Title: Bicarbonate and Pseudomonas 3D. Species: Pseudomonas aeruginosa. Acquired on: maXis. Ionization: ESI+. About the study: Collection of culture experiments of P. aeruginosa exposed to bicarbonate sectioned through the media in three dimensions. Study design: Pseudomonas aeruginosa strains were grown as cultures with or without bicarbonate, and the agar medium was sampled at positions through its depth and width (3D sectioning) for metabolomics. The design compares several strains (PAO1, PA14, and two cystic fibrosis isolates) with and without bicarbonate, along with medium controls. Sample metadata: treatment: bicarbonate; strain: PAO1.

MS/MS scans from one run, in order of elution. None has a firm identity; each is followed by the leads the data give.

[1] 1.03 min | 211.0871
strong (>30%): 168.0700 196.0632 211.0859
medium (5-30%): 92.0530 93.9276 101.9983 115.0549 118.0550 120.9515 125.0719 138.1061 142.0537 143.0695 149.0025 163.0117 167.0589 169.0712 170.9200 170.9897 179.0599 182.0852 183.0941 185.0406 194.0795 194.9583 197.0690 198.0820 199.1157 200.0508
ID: Likely formula C13H10N2O ([M+H]+, ion C13H11N2O+).

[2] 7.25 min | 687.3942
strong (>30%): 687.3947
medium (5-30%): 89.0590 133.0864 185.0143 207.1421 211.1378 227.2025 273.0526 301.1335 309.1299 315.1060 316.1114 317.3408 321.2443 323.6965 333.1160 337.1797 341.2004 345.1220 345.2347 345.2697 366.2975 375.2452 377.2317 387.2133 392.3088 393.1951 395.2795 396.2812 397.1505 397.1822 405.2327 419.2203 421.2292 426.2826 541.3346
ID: Tentative composition C33H60NaO13+. A better scan would help confirm this.

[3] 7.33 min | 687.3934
strong (>30%): 687.3907 [C33H60NaO13+ (precursor)]
medium (5-30%): 153.1285 171.1369 [C10H19O2+] 211.1293 [C10H20NaO3+] 225.1568 315.1051 316.1027 347.2656 357.1906 365.2234 376.2501 395.2783 396.2812 396.9389 397.2812 503.2448 504.2531 517.2660 [C25H41O11+] 518.2703 541.3347 [C27H50NaO9+] 542.3457 633.9539
weak (<5%): 107.0830 130.0556 145.0545 327.1662 [C13H27O9+] 331.2560 333.1129 349.2316 [C19H34NaO4+] 351.2192 359.1222 365.2663 419.2714 441.0956 589.4546 591.2609
ID: Tentative composition C33H60NaO13+.

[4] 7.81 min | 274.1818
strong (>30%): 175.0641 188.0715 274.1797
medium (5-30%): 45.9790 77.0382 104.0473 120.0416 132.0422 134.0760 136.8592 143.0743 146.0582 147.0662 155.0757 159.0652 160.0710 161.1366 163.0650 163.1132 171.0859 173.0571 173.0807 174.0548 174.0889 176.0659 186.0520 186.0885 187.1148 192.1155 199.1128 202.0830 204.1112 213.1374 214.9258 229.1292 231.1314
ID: Ion formula C17H24NO2+; adduct and structure open. A better scan would help confirm this. Some main peaks are unassigned, so the spectrum may be mixed.

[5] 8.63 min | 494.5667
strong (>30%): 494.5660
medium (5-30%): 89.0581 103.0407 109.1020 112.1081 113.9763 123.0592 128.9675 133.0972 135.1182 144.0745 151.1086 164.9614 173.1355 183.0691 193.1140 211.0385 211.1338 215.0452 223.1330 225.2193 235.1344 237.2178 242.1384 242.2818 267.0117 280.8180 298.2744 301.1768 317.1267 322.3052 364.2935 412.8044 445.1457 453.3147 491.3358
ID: Tentative composition C34H72N+.

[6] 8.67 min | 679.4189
strong (>30%): 679.4177 [C39H60NaO8+ (precursor)]
medium (5-30%): 167.0463 [C10H8NaO+] 319.2551 320.2307 321.2389 [C18H34NaO3+] 323.2151 324.1817 325.2252 331.2851 [C19H39O4+] 374.2710 379.2812 380.2859 409.2866 437.2052 491.2658 [C27H39O8+]
weak (<5%): 136.0975 140.0659 191.1030 [C10H16NaO2+] 202.0406 224.0168 267.1220 [C14H19O5+] 282.2825 286.1530 [C16H23NaO3+•] 302.1542 321.0898 381.2932 385.6778 396.1750 401.2236 403.2448 419.3000 [C22H43O7+] 420.2816 438.2532 512.2451 543.3264 664.3387
ID: [M+Na]+ of C39H60O8; best candidate, uncertain: CC(C)(C)c1cc(CCC(=O)OCC(CO)(CO)COC(=O)CCc2cc(C(C)(C)C)c(O)c(C(C)(C)C)c2)cc(C(C)(C)C)c1O. This ion alone may not settle the call.

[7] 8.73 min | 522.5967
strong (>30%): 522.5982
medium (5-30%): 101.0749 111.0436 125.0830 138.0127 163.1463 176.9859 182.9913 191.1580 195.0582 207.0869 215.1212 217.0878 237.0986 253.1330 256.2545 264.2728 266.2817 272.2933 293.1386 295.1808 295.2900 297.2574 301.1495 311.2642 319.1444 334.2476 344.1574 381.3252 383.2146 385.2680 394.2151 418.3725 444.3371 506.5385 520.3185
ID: Tentative composition C36H76N+.

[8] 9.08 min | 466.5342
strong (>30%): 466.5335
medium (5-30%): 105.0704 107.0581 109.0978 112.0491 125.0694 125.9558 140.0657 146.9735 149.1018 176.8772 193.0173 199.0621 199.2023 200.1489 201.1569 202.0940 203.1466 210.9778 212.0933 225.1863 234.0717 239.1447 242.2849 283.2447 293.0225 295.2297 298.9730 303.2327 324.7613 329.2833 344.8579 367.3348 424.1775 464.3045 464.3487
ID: Tentative composition C32H68N+. Some main peaks are unassigned, so the spectrum may be mixed.
